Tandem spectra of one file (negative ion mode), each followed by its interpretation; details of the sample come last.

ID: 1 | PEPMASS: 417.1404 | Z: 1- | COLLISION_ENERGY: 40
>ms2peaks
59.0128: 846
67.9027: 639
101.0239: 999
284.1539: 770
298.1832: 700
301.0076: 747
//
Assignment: Ion formula probably C18H25O11-. Much of the strong signal is not assigned to this ion. It comes off at 4.6 min.

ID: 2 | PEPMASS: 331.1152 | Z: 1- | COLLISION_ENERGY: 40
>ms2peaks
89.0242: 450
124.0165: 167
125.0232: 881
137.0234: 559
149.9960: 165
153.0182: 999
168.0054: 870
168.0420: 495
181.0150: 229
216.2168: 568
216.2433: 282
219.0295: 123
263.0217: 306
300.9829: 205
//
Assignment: Candidate ion formulas, none certain: C13H19N2O8- 0.37. The spectrum may be mixed. It comes off at 4.7 min.

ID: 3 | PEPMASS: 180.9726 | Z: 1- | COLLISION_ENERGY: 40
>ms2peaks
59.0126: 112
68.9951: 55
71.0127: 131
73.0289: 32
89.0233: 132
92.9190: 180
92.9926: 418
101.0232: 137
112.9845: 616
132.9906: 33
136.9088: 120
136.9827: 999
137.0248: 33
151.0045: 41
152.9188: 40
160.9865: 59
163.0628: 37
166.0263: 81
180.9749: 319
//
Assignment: Reads as inorganic or metal-containing ion. It comes off at 4.7 min.

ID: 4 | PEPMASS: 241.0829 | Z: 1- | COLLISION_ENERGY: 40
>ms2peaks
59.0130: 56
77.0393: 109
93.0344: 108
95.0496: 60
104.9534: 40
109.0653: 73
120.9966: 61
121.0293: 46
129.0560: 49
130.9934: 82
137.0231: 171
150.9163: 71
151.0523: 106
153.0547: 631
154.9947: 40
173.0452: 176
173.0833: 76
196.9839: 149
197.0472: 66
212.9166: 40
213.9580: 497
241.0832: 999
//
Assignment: Not annotated. It comes off at 4.7 min.

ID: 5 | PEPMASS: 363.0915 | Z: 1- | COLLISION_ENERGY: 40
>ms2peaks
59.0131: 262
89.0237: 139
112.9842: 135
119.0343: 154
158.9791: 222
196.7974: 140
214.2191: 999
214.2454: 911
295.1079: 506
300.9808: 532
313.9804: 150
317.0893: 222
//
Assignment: Unassigned. It comes off at 4.7 min.

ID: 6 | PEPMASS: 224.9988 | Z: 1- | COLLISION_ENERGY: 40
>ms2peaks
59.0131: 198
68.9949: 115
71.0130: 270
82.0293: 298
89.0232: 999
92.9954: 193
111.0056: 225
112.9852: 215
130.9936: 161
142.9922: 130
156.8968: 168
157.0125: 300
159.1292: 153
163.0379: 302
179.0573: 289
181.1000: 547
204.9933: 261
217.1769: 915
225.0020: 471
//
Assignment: Not annotated. The spectrum may be mixed. It comes off at 4.6 min.

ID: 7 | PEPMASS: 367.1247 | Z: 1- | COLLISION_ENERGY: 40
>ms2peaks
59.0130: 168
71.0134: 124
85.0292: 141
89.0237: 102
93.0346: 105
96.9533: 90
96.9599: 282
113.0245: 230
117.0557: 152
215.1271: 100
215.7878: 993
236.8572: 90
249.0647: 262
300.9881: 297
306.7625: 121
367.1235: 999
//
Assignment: Ion formula probably C14H23O11-. This scan alone may not settle the call. It comes off at 4.7 min.

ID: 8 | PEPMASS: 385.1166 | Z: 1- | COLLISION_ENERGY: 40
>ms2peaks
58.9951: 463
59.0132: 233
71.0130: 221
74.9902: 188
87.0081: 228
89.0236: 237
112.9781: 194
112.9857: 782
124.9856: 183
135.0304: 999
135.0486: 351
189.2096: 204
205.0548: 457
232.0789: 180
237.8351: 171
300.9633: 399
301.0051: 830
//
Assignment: Ion formula probably C14H23O12-. The selected precursor is its M+2 isotope peak. It comes off at 4.7 min.

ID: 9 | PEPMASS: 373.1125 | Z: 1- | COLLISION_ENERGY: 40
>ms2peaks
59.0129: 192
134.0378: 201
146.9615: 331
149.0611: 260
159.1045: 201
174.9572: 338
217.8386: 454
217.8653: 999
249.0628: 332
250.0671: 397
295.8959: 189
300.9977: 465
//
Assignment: Ion formula probably C16H21O10-. This scan alone may not settle the call. Much of the strong signal is not assigned to this ion. The spectrum may be mixed. It comes off at 4.7 min.

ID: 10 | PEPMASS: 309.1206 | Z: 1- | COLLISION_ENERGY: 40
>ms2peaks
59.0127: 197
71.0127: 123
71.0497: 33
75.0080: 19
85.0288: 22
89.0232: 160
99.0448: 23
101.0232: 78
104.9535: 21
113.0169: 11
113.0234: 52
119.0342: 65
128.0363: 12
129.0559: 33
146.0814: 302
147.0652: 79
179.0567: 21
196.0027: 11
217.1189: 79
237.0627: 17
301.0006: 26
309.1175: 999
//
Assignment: Ion formula probably C12H21O9-. This scan alone may not settle the call. It comes off at 4.7 min.
Peak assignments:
  59.0127 C2H3O2-
  71.0127 C3H3O2-
  71.0497 C4H7O-
  75.0080 C2H3O3-
  85.0288 C4H5O2-
  89.0232 C3H5O3-
  99.0448 C5H7O2-
  101.0232 C4H5O3-
  113.0234 C5H5O3- (loss of C7H16O6)
  119.0342 C4H7O4- (loss of C8H14O5)
  147.0652 C6H11O4- (loss of C6H10O5)
  309.1175 precursor
Ranked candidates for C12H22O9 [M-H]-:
  CC1OC(C)(OC2OC(CO)C(O)C(O)C2O)C(O)C1O (0.10)
  OCC1OC(OC2CC(O)C(O)OC2CO)C(O)CC1O (0.06)
  OCC1OC(OCC2CC(O)C(O)CO2)C(O)C(O)C1O (0.05)
  CC1OCC(OC2OC(CO)C(O)C(O)C2O)C(O)C1O (0.05)
  CC1OC(CO)C(O)C1OC1OC(CO)C(O)C(O)C1O (0.05)
  none of these (0.69)

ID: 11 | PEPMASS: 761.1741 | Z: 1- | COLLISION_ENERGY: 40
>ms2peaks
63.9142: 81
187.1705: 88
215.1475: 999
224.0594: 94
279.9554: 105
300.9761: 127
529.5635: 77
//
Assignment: Ion formula probably C29H36F3O20-. Another ion of the same compound would help confirm this. Much of the strong signal is not assigned to this ion. It comes off at 4.7 min.

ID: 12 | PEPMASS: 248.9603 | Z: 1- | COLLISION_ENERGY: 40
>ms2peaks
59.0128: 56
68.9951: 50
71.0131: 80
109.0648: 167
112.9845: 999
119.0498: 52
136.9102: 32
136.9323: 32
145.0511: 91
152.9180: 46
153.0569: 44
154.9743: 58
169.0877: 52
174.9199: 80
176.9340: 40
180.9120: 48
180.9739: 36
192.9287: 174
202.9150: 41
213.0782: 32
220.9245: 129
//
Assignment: Reads as inorganic or metal-containing ion. The spectrum may be mixed. It comes off at 4.7 min.

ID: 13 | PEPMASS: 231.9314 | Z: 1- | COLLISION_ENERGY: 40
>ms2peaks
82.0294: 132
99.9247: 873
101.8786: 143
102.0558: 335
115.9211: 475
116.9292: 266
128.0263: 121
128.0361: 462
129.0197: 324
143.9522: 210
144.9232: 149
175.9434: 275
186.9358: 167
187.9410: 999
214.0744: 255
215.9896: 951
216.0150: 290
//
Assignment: Reads as inorganic or metal-containing ion. This scan alone may not settle the call. It comes off at 4.7 min.

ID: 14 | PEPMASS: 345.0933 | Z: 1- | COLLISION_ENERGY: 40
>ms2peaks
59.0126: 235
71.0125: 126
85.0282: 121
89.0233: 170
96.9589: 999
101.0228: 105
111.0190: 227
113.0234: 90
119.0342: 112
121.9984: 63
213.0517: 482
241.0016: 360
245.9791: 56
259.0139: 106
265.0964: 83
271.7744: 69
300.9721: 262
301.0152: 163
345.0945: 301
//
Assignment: Ion formula probably C13H17N2O9-. This scan alone may not settle the call. The spectrum may be mixed. It comes off at 4.7 min.

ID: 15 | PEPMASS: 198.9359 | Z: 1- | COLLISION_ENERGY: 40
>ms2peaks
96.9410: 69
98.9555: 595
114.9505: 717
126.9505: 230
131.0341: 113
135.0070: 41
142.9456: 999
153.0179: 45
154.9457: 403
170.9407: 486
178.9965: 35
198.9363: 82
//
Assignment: Reads as inorganic or metal-containing ion. It comes off at 4.7 min.

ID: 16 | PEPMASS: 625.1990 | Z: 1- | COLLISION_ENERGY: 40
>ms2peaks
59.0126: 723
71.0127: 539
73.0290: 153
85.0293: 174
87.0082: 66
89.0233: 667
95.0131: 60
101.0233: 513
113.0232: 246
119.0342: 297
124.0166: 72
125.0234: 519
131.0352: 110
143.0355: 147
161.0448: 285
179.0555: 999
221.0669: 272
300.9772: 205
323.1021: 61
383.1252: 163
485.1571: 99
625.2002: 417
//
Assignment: Tentatively COc1ccc(OC2OC(COC3OC(COC4OC(CO)C(O)C(O)C4O)C(O)C(O)C3O)C(O)C(O)C2O)cc1O or a related isomer (C25H38O18, [M-H]-). It comes off at 4.7 min.
Peak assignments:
  59.0126 C2H3O2-
  71.0127 C3H3O2-
  73.0290 C3H5O2-
  85.0293 C4H5O2-
  87.0082 C3H3O3-
  89.0233 C3H5O3-
  95.0131 C5H3O2-
  101.0233 C4H5O3-
  113.0232 C5H5O3-
  119.0342 C4H7O4-
  125.0234 C6H5O3-
  161.0448 C6H9O5-
  179.0555 C6H11O6-
  625.2002 precursor

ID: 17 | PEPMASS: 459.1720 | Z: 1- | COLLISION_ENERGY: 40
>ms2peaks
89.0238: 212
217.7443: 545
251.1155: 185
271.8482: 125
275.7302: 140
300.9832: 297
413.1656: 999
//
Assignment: Ion formula probably C17H31O14-. It comes off at 4.7 min.

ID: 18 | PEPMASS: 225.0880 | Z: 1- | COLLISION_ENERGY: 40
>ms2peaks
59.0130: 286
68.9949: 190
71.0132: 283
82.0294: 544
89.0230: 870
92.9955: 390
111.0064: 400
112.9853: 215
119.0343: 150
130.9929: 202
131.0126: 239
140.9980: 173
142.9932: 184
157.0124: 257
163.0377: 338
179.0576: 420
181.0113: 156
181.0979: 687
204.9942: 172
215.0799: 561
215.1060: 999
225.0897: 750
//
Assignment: Mass differences fit CO2 to 181.0979. The spectrum may be mixed. It comes off at 4.7 min.

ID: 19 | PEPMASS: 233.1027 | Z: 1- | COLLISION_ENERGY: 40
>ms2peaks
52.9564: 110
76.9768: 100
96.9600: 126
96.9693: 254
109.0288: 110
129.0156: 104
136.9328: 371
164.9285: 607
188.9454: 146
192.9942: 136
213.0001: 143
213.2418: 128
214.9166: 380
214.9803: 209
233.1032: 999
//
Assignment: Reads as inorganic or metal-containing ion. The spectrum may be mixed. It comes off at 4.7 min.

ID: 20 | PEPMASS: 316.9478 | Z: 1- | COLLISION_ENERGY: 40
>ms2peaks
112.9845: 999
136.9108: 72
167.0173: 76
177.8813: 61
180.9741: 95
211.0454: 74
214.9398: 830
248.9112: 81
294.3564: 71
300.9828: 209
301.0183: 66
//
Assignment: Reads as inorganic or metal-containing ion. It comes off at 4.7 min.

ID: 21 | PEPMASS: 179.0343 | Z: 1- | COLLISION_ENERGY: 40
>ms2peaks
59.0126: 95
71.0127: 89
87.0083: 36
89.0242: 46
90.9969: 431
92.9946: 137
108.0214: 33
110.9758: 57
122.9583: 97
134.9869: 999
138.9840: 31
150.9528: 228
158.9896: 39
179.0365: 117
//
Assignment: Ion formula probably C9H7O4-. This spectrum alone may not be enough to confirm it. Much of the strong signal is not assigned to this ion. The spectrum may be mixed. It comes off at 4.7 min.

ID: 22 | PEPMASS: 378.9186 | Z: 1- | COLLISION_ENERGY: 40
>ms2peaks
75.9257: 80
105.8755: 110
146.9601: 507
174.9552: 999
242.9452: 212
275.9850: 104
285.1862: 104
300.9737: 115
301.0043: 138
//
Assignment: Reads as inorganic or metal-containing ion. It comes off at 4.6 min.

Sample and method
Source: Triticum aestivum
Acquired on: Thermo Q Exactive HF-X Orbitrap
Strain: Zhoumai 22
Method: negative polarity, C18
Extract: 80% methanol
Material: grain
Sample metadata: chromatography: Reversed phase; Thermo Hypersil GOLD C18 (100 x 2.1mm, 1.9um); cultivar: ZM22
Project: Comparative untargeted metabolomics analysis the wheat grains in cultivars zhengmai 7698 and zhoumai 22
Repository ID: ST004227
